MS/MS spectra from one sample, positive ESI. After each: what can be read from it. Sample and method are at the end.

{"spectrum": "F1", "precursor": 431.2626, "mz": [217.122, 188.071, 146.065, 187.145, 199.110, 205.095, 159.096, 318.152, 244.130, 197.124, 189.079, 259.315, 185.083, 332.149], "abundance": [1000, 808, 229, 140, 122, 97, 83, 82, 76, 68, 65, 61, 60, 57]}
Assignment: Best ion formula, uncertain: C18H35N6O6+. Another ion of the same compound would help confirm this. Elutes at 102 s.
Annotated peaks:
187.145: C9H19N2O2+
188.071: C11H10NO2+
197.124: C5H17N4O4+

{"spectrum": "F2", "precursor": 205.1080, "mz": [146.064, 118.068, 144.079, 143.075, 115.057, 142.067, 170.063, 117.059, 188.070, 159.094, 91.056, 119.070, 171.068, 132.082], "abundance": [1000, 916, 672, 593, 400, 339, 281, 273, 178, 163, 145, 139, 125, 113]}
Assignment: Probably not a sample metabolite as such: calcium adduct ion, CaC6H19N3O2+. Elutes at 106 s.

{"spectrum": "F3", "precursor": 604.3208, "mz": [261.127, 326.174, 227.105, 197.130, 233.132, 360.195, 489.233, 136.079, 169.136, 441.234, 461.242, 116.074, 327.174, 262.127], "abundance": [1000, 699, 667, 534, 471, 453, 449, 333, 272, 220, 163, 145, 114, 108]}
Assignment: Likely CC(C)C(N)C(=O)N1CCCC1C(=O)NC(Cc1ccc(O)cc1)C(=O)N1CCCC1C(=O)NC(CCC(N)=O)C(=O)O or a close isomer (C29H42N6O8, [M+H]+). Class: Polypeptides. What was isolated is the M+1 isotope of that ion. Elutes at 137 s.

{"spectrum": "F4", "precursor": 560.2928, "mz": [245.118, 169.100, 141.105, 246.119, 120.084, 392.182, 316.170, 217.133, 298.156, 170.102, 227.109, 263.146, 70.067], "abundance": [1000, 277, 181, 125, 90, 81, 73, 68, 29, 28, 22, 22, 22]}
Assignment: Ion C24H42N5O10+, likely [M+H]+ of C24H41N5O10; structure open. A better scan would help confirm this. Elutes at 141 s.
Annotated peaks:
169.100: C13H13+
217.133: C13H17N2O+
245.118: C15H17O3+
316.170: C10H26N3O8+
Ranked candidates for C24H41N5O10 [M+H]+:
CCC(C)C(NC(=O)C(CCC(=O)O)NC(=O)C(N)C(C)O)C(=O)N1CCCC1C(=O)NC(C(=O)O)C(C)O (in silico), p=0.10
CC(C)CC(NC(=O)C(CCC(=O)O)NC(=O)C(N)C(C)O)C(=O)N1CCCC1C(=O)NC(C(=O)O)C(C)O (in silico), p=0.06
other, p=0.84

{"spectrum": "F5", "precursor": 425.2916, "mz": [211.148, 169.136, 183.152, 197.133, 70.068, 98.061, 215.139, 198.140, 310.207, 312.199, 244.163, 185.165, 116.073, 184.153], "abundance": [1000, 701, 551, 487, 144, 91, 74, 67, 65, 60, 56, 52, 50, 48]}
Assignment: Best ion formula, uncertain: C24H41O6+. This spectrum alone may not be enough to confirm it. Elutes at 148 s.
Annotated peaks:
197.133: C15H17+
211.148: C16H19+

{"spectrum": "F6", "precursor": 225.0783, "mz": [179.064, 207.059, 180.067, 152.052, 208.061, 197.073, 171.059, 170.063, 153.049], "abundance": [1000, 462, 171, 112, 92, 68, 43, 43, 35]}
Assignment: Best ion formula, uncertain: C12H9N4O+. Much of the strong signal is not assigned to this ion. Elutes at 205 s.

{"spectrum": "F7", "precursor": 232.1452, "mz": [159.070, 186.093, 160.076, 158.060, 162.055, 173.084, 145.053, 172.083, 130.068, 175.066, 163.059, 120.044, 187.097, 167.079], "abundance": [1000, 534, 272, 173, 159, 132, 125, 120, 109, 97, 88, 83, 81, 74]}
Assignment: Probably not a sample metabolite as such: calcium adduct ion, CaC9H24N2O2+. Elutes at 206 s.

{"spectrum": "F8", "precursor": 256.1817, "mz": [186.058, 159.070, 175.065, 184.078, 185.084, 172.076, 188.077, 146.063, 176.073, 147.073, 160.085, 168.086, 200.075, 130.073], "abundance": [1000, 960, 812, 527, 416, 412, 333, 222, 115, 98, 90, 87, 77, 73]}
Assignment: Probably not a sample metabolite as such: calcium adduct ion, CaC12H28N2O+. A better scan would help confirm this. Elutes at 253 s.

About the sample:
Organism or sample type: Pseudomonas aeruginosa
Acquired on: microTOF LC
Preparation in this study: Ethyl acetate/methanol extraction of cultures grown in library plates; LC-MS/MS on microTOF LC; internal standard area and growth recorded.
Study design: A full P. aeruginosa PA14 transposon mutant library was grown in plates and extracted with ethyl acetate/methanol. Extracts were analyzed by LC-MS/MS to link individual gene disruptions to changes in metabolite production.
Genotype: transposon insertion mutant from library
Strain: PA14
Extract: ethyl acetate/methanol
Study: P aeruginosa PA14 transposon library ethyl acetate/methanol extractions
